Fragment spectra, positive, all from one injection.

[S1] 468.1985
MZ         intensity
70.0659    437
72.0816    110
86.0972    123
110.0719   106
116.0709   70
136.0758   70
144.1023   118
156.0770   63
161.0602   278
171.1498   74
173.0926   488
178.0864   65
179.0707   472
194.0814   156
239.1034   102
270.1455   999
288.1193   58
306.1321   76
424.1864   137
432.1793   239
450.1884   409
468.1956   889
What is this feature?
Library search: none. Ranked ion formulas (unconfirmed): C22H34N3O4S2+ (score 0.24, explains 100%); C22H26N7O5+ (score 0.10, explains 93%); C21H30N3O9+ (score 0.08, explains 100%). Precursor loses 2 H2O to 432.1793. Small ions: 173.0926 C7H13N2O3+, 171.1498 C9H19N2O+, 156.0770 C6H10N3O2+, 144.1023 C7H14NO2+, 136.0758 C8H10NO+, 116.0709 C5H10NO2+, 110.0719 C5H8N3+, 86.0972 C5H12N+, 72.0816 C4H10N+, 70.0659 C4H8N+. Commonly read as 70.0659 (proline immonium), though other structures fit. tR 6.3 min.

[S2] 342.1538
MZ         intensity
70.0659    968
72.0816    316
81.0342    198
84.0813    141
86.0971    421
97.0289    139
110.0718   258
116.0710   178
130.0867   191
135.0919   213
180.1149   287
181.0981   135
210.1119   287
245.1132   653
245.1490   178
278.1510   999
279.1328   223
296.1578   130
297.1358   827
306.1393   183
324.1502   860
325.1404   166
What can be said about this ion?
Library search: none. Formula: undetermined. Precursor loses C5H8O4 to 210.1119. Small ions: 135.0919 C8H11N2+, 130.0867 C6H12NO2+, 116.0710 C5H10NO2+, 110.0718 C5H8N3+, 97.0289 C5H5O2+, 86.0971 C5H12N+, 84.0813 C5H10N+, 81.0342 C5H5O+, 70.0659 C4H8N+. Commonly read as 110.0718 (histidine immonium), 86.0971 (leucine or isoleucine immonium), 70.0659 (proline immonium), though other structures fit. tR 6.3 min.

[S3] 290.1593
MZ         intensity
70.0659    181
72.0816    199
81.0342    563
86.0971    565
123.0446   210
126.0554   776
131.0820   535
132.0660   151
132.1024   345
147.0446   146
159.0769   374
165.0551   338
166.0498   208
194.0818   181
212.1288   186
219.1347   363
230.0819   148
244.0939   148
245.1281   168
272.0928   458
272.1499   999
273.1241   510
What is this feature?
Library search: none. Ranked ion formulas (unconfirmed): C13H24NO6+ (score 0.92, explains 56%). The first would be C13H23NO6 as [M+H]+. Assuming C13H24NO6+: main product ions: 272.1499 C13H22NO5+, 212.1288 C11H18NO3+, 194.0818 C10H12NO3+, 147.0446 C9H7O2+, 132.1024 C6H14NO2+, 132.0660 C5H10NO3+, 126.0554 C6H8NO2+, 123.0446 C7H7O2+, 86.0971 C5H12N+, 81.0342 C5H5O+, 72.0816 C4H10N+, 70.0659 C4H8N+. Precursor loses H2O to 272.1499. tR 6.3 min.

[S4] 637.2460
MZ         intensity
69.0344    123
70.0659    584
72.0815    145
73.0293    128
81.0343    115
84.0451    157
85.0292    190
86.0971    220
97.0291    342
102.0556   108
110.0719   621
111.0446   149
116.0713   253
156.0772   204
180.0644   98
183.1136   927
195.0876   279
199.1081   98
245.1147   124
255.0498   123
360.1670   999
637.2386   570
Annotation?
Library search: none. Formula: undetermined. Small ions: 156.0772 C6H10N3O2+, 116.0713 C5H10NO2+, 111.0446 C6H7O2+, 110.0719 C5H8N3+, 102.0556 C4H8NO2+, 97.0291 C5H5O2+, 86.0971 C5H12N+, 85.0292 C4H5O2+, 84.0451 C4H6NO+, 81.0343 C5H5O+, 72.0815 C4H10N+, 70.0659 C4H8N+. Commonly read as 110.0719 (histidine immonium), 86.0971 (leucine or isoleucine immonium), 84.0451 (glutamate or glutamine fragment), though other structures fit. tR 6.3 min.

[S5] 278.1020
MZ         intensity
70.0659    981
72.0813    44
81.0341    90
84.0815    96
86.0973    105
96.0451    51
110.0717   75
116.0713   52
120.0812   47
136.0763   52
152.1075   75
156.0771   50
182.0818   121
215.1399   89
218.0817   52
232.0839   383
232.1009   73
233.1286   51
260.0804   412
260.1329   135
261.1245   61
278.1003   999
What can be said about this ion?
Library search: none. Formula: undetermined. Small ions: 156.0771 C6H10N3O2+, 152.1075 C9H14NO+, 136.0763 C8H10NO+, 116.0713 C5H10NO2+, 110.0717 C5H8N3+, 96.0451 C5H6NO+, 86.0973 C5H12N+, 84.0815 C5H10N+, 81.0341 C5H5O+, 70.0659 C4H8N+. Commonly read as 70.0659 (proline immonium), though other structures fit. tR 6.3 min.

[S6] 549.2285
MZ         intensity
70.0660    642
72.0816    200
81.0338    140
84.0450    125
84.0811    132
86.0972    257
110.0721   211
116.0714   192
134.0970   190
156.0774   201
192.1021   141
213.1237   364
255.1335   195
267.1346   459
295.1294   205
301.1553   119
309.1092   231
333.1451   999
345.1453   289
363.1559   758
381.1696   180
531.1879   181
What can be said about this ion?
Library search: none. Formula: undetermined. Small ions: 156.0774 C6H10N3O2+, 134.0970 C9H12N+, 116.0714 C5H10NO2+, 110.0721 C5H8N3+, 86.0972 C5H12N+, 84.0811 C5H10N+, 84.0450 C4H6NO+, 81.0338 C5H5O+, 72.0816 C4H10N+. Commonly read as 110.0721 (histidine immonium), 86.0972 (leucine or isoleucine immonium), though other structures fit. tR 6.3 min.

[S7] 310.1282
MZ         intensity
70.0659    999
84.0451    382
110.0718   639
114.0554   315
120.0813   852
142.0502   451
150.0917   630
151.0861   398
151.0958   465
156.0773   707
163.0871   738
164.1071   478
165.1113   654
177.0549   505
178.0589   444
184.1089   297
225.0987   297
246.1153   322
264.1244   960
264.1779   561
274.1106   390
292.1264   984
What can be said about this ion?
Ion C15H20NO6+, likely [M+H]+ of C15H19NO6; structure open. Confidence 0.77. tR 6.3 min.
Assigned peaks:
m/z 264.1244 C14H18NO4+ (CH2O2 lost)
m/z 177.0549 C10H9O3+
m/z 164.1071 C10H14NO+
m/z 150.0917 C9H12NO+
m/z 142.0502 C6H8NO3+
m/z 120.0813 C8H10N+
m/z 114.0554 C5H8NO2+
m/z 84.0451 C4H6NO+
m/z 70.0659 C4H8N+

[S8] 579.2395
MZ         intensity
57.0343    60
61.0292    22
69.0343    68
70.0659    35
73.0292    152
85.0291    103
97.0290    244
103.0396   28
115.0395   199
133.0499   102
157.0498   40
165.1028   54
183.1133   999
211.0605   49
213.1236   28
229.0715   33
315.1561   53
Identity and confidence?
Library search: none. Ranked ion formulas (unconfirmed): C24H39N2O14+ (score 0.63, explains 91%). Assuming C24H39N2O14+: fragments: 315.1561 C14H23N2O6+, 211.0605 C10H11O5+, 183.1133 C9H15N2O2+, 165.1028 C9H13N2O+, 157.0498 C7H9O4+, 133.0499 C5H9O4+, 115.0395 C5H7O3+, 97.0290 C5H5O2+, 85.0291 C4H5O2+, 73.0292 C3H5O2+, 69.0343 C4H5O+, 57.0343 C3H5O+. tR 6.3 min.

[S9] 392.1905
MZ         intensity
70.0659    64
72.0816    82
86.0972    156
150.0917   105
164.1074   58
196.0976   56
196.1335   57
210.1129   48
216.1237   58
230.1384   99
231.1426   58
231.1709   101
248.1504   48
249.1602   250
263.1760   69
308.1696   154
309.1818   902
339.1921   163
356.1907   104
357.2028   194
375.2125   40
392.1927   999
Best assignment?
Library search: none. Formula: undetermined. Precursor loses C6H10O5 to 230.1384. Small ions: 164.1074 C10H14NO+, 150.0917 C9H12NO+, 86.0972 C5H12N+, 72.0816 C4H10N+, 70.0659 C4H8N+. Commonly read as 86.0972 (leucine or isoleucine immonium), though other structures fit. tR 6.3 min.

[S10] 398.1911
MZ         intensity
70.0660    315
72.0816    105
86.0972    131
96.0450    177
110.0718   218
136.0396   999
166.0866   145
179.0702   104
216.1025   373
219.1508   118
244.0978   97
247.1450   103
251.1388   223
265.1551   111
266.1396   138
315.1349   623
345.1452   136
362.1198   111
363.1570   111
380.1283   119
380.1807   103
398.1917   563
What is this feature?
Tentative composition C18H28N3O7+. Confidence 0.72. tR 6.3 min.
Assigned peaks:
m/z 398.1917 C18H28N3O7+ (precursor)
m/z 363.1570 C18H23N2O6+ (H2O + NH3 lost)
m/z 345.1452 C18H21N2O5+ (2 H2O + NH3 lost)
m/z 315.1349 C17H19N2O4+ (CH9NO3 lost)
m/z 266.1396 C14H20NO4+
m/z 265.1551 C14H21N2O3+
m/z 247.1450 C14H19N2O2+
m/z 219.1508 C13H19N2O+
m/z 216.1025 C13H14NO2+
m/z 179.0702 C10H11O3+
m/z 166.0866 C9H12NO2+
m/z 136.0396 C7H6NO2+
m/z 110.0718 C5H8N3+
m/z 96.0450 C5H6NO+
m/z 86.0972 C5H12N+
m/z 72.0816 C4H10N+
m/z 70.0660 C4H8N+

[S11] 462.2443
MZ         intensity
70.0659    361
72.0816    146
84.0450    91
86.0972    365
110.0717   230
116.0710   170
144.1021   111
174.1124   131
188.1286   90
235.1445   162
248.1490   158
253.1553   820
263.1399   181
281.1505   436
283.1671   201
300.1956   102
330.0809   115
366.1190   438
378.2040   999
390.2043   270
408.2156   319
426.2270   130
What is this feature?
Tentative composition C20H36N3O9+. This scan alone may not settle the call. Confidence 0.86. tR 6.3 min.
Assigned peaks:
m/z 408.2156 C20H30N3O6+ (3 H2O lost)
m/z 390.2043 C20H28N3O5+ (H8O4 lost)
m/z 378.2040 C19H28N3O5+ (CH8O4 lost)
m/z 283.1671 C14H23N2O4+
m/z 281.1505 C14H21N2O4+
m/z 253.1553 C13H21N2O3+
m/z 235.1445 C13H19N2O2+
m/z 188.1286 C9H18NO3+
m/z 174.1124 C8H16NO3+
m/z 144.1021 C7H14NO2+
m/z 116.0710 C5H10NO2+
m/z 110.0717 C5H8N3+
m/z 86.0972 C5H12N+
m/z 84.0450 C4H6NO+
m/z 72.0816 C4H10N+
m/z 70.0659 C4H8N+

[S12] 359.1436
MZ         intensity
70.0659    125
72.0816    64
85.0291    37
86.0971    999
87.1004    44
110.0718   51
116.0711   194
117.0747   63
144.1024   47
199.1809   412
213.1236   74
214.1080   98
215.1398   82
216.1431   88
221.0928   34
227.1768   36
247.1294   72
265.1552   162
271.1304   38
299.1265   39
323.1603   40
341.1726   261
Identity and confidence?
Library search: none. Ranked ion formulas (unconfirmed): C15H23N2O8+ (score 0.41, explains 68%). Small ions: 116.0711 C5H10NO2+, 110.0718 C5H8N3+, 86.0971 C5H12N+, 72.0816 C4H10N+, 70.0659 C4H8N+. Commonly read as 86.0971 (leucine or isoleucine immonium), though other structures fit. tR 6.3 min.

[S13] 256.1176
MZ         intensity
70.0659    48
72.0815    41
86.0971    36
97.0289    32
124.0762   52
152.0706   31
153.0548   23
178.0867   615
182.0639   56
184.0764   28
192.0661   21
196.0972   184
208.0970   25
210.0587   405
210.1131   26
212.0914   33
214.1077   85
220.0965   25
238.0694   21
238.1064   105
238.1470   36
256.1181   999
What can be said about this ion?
Ion C12H18NO5+, likely [M+H]+ of C12H17NO5; structure open. Confidence 0.82. tR 6.3 min.
Assigned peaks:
m/z 256.1181 C12H18NO5+ (precursor)
m/z 214.1077 C10H16NO4+ (C2H2O lost)
m/z 210.1131 C11H16NO3+ (CH2O2 lost)
m/z 208.0970 C11H14NO3+ (CH4O2 lost)
m/z 196.0972 C10H14NO3+ (C2H4O2 lost)
m/z 184.0764 C12H10NO+ (H8O4 lost)
m/z 178.0867 C10H12NO2+ (C2H6O3 lost)
m/z 152.0706 C8H10NO2+
m/z 124.0762 C7H10NO+
m/z 97.0289 C5H5O2+
m/z 86.0971 C5H12N+
m/z 72.0815 C4H10N+
m/z 70.0659 C4H8N+
Possible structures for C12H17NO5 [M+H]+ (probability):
Rubrobramide, CC(C)CC12NC(=O)C3(O)C(=O)CC(C)(OC13)O2 20%
something else 80%

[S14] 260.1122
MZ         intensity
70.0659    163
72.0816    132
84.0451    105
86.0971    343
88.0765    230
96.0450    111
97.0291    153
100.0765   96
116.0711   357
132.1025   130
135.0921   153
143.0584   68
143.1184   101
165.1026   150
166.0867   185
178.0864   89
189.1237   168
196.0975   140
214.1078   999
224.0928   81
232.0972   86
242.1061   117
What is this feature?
Tentative composition C11H18NO6+. This scan alone may not settle the call. Confidence 0.83. tR 6.3 min.
Assigned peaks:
m/z 224.0928 C11H14NO4+ (2 H2O lost)
m/z 214.1078 C10H16NO4+ (CH2O2 lost)
m/z 196.0975 C10H14NO3+ (CH2O2 + H2O lost)
m/z 178.0864 C10H12NO2+ (CH6O4 lost)
m/z 166.0867 C9H12NO2+ (C2H6O4 lost)
m/z 132.1025 C6H14NO2+
m/z 116.0711 C5H10NO2+
m/z 100.0765 C5H10NO+
m/z 97.0291 C5H5O2+
m/z 96.0450 C5H6NO+
m/z 88.0765 C4H10NO+
m/z 86.0971 C5H12N+
m/z 84.0451 C4H6NO+
m/z 72.0816 C4H10N+
m/z 70.0659 C4H8N+

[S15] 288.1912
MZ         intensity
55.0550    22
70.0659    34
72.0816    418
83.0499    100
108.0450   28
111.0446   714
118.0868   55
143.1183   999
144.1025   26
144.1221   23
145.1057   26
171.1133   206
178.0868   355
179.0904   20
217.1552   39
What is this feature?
Tentative composition C13H26N3O4+. Confidence 0.56. tR 6.3 min.
Assigned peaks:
m/z 178.0868 C10H12NO2+
m/z 171.1133 C8H15N2O2+
m/z 143.1183 C7H15N2O+
m/z 118.0868 C5H12NO2+
m/z 111.0446 C6H7O2+
m/z 83.0499 C5H7O+
m/z 72.0816 C4H10N+

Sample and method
Source given for the study: cereal vinegar sediment (food)
Acquired on: Q Exactive HF-X
Study design: Untargeted LC-MS/MS profiling of the metabolite composition of cereal vinegar sediment, a precipitate from traditional grain vinegar. Runs are replicate extracts of the same sediment in positive mode; the hepatoprotective mouse study is not part of these runs.
Method: positive mode, HSS T3, Q Exactive HF-X
Extract: 80% methanol
Material: cereal vinegar sediment
Project: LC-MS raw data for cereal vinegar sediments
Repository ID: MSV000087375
